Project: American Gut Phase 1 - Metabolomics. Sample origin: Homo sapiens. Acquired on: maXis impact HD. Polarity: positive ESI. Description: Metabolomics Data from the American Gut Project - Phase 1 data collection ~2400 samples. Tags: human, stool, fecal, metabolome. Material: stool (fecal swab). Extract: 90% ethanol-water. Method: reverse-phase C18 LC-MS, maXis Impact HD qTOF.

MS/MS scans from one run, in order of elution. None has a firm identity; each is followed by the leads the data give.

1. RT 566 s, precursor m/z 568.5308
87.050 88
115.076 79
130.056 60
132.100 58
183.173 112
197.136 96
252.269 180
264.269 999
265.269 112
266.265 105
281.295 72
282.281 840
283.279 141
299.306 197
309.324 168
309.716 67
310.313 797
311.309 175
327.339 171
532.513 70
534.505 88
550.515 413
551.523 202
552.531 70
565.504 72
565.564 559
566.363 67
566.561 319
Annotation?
Assigned ions: 550.515 C35H68NO3+, 264.269 C18H34N+, 252.269 C17H34N+, 183.173 C12H23O+, 115.076 C6H11O2+. Ion C35H70NO4+, likely [M+H]+ of C35H69NO4; structure open.

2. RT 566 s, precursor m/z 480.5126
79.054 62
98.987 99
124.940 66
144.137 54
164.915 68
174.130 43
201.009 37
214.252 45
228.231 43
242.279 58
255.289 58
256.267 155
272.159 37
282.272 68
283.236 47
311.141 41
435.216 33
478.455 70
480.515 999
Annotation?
Assigned ions: 228.231 C14H30NO+, 214.252 C14H32N+, 79.054 C6H7+. Tentative composition C32H66NO+.

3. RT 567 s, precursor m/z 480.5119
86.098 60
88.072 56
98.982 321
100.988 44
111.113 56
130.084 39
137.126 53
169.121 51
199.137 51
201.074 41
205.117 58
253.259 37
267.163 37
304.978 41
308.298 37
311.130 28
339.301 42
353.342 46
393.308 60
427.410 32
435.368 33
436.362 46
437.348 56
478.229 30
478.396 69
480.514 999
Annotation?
Tentative composition C32H66NO+. This scan alone may not settle the call.

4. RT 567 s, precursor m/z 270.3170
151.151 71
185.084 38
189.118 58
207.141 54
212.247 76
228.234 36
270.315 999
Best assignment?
Tentative composition C18H40N+. This scan alone may not settle the call.

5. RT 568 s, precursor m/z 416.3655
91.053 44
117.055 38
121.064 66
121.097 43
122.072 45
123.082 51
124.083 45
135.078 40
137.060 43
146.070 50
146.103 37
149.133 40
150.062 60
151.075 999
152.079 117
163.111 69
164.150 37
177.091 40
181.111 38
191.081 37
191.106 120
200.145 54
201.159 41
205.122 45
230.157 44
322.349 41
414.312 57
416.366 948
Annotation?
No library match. Candidate ion formulas, none certain: C24H51NO2P+, score 0.10.

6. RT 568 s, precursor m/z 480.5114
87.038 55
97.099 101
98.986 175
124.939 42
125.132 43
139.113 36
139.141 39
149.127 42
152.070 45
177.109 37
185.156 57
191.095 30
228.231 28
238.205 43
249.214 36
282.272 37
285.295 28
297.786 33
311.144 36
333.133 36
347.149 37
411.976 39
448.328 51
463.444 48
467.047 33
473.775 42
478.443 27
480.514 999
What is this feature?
Tentative composition C32H66NO+. This scan alone may not settle the call.

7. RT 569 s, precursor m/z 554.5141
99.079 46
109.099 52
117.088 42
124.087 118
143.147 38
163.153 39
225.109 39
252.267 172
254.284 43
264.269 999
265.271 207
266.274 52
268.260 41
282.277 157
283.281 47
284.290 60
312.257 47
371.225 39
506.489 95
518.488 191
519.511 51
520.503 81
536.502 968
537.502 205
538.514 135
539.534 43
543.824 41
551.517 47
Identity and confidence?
Ion C34H68NO4+, likely [M+H]+ of C34H67NO4; structure open. This scan alone may not settle the call. Confidence 0.92.

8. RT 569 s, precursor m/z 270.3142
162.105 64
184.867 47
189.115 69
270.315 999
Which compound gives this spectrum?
Tentative composition C18H40N+. This scan alone may not settle the call.

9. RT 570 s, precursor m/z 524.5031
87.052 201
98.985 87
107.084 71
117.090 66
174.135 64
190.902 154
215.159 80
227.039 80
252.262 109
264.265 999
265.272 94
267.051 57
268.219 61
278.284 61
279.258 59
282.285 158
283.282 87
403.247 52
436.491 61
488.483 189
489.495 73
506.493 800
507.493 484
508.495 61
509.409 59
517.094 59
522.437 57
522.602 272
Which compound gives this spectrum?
Assigned ions: 506.493 C33H64NO2+, 488.483 C33H62NO+, 278.284 C19H36N+, 117.090 C6H13O2+, 107.084 C8H11+. The ion is C33H66NO3+. Much of the strong signal is not assigned to this ion.

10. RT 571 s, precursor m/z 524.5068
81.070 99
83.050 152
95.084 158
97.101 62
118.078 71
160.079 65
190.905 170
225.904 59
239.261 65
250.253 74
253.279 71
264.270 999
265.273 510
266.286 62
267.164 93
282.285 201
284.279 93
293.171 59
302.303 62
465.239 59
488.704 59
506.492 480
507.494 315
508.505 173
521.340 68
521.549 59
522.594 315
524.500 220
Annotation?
The ion is C33H66NO3+. This scan alone may not settle the call.

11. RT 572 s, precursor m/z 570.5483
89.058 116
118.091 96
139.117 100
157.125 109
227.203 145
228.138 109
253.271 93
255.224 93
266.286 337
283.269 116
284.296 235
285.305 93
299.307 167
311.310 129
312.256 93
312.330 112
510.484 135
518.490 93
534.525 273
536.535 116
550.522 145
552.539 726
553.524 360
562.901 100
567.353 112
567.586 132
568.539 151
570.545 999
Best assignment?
The ion is C35H72NO4+. This scan alone may not settle the call.

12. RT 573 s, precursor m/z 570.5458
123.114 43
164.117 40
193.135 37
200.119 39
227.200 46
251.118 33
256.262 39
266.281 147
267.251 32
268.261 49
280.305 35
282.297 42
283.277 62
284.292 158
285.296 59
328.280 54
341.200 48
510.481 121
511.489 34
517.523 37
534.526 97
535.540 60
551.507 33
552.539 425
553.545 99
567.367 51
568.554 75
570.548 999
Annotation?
Main product ions: 534.526 C35H68NO2+, 256.262 C16H34NO+, 227.200 C14H27O2+. The ion is C35H72NO4+.

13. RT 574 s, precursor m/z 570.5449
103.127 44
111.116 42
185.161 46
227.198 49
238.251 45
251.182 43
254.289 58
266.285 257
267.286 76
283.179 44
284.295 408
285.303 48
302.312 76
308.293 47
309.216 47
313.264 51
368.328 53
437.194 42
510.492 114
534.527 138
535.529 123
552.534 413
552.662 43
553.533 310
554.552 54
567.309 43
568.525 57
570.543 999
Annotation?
Peaks explained: 552.534 C35H70NO3+, 308.293 C20H38NO+, 284.295 C18H38NO+, 266.285 C18H36N+. Likely the lipid Cer 35:0;O3 (C35H71NO4, [M+H]+). Confidence 0.75.

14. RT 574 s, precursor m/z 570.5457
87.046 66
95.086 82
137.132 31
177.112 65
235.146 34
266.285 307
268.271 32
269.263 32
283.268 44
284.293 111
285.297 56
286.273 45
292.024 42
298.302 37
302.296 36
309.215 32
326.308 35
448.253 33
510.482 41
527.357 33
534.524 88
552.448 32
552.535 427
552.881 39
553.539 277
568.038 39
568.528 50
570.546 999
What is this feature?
Peaks explained: 552.535 C35H70NO3+, 534.524 C35H68NO2+, 284.293 C18H38NO+. Likely the lipid Cer 35:0;O3 (C35H71NO4, [M+H]+). Confidence 0.75.

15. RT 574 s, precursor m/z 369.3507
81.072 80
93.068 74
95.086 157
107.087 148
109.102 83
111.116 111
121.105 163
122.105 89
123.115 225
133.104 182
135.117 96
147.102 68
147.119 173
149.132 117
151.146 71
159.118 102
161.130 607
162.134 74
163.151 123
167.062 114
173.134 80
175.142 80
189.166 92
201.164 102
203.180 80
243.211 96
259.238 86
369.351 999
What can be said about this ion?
Assigned ions: 243.211 C18H27+, 201.164 C15H21+, 149.132 C11H17+, 135.117 C10H15+, 111.116 C8H15+, 95.086 C7H11+. The ion is C27H45+. Possibly formed in the source.

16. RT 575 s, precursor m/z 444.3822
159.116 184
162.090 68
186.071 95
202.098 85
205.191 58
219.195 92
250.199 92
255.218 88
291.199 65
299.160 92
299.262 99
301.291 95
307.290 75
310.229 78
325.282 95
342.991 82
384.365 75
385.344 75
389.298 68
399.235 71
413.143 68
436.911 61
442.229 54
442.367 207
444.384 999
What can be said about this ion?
Tentative composition C29H50NO2+. This scan alone may not settle the call.

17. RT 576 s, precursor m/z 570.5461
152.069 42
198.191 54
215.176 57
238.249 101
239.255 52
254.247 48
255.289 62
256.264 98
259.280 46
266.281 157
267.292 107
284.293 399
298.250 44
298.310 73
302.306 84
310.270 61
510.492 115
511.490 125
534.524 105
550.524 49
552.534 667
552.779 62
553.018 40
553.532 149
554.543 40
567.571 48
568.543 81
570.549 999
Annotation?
Fragments: 552.534 C35H70NO3+, 534.524 C35H68NO2+, 284.293 C18H38NO+, 256.264 C16H34NO+. Tentatively the lipid Cer 35:0;O3 (C35H71NO4, [M+H]+). Confidence 0.65.

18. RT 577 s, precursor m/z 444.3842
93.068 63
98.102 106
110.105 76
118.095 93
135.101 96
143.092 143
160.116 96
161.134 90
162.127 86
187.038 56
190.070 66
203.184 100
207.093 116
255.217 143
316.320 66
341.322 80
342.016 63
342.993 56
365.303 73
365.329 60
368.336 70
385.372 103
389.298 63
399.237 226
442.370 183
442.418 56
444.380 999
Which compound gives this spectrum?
Tentative composition C29H50NO2+. This scan alone may not settle the call.

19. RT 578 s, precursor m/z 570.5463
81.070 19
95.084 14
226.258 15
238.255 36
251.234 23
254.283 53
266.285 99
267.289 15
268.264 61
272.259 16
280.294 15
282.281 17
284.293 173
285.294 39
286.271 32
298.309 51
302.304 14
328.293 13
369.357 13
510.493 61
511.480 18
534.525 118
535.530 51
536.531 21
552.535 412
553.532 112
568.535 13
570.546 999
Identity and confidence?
Peaks explained: 552.535 C35H70NO3+, 534.525 C35H68NO2+, 284.293 C18H38NO+, 268.264 C17H34NO+, 266.285 C18H36N+, 254.283 C17H36N+. Tentatively the lipid Cer 35:0;O3 (C35H71NO4, [M+H]+). Confidence 0.51.
